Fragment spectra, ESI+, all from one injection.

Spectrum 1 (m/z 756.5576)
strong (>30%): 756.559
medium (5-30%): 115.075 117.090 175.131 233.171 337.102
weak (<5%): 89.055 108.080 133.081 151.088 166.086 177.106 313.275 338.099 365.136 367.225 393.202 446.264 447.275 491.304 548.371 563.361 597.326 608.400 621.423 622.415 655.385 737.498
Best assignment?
Small ions: 117.090 C6H13O2+, 108.080 C7H10N+. No confident formula. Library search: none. It comes off at 10.0 min.

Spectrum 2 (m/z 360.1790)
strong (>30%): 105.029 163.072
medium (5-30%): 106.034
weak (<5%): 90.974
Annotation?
Ion formula probably C20H26NO5+. A better scan would help confirm this. Much of the strong signal is not assigned to this ion. It comes off at 10.4 min.

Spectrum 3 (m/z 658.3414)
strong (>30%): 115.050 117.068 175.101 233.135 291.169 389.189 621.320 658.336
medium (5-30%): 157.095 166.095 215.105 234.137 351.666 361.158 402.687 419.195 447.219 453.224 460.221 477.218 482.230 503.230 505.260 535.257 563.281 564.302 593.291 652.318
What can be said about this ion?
Small ions: 117.068 C9H9+. No confident formula. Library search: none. It comes off at 10.7 min.

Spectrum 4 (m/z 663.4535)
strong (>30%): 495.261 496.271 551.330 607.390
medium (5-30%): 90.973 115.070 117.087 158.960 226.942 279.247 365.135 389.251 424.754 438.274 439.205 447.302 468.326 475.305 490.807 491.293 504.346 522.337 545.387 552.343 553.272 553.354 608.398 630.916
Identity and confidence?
Tentatively Tris(2,4-di-tert-butylphenyl)phosphate, CC(C)(C)c1ccc(OP(=O)(Oc2ccc(C(C)(C)C)cc2C(C)(C)C)Oc2ccc(C(C)(C)C)cc2C(C)(C)C)c(C(C)(C)C)c1 or a related isomer (C42H63O4P, [M+H]+). It comes off at 12.6 min.

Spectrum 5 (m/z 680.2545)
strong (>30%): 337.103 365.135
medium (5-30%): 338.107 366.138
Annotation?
Formula candidates: C30H43NNaO15+ (100% of fragment height). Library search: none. It comes off at 13.0 min.

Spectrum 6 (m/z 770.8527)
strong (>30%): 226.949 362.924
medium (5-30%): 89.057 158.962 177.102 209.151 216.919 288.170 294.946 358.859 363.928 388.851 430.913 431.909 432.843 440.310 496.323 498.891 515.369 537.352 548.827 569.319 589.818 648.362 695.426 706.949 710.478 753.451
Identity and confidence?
Probably not a sample metabolite as such: salt cluster ion, C11H7O18F6Na10+. A better scan would help confirm this. It comes off at 13.3 min.

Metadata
Source: Mus musculus
Acquired on: maXis
Sample: material: feces; strain: C57BL/6NHsd
Title: Letrozole Treated Mice Fecal Metabolome
MassIVE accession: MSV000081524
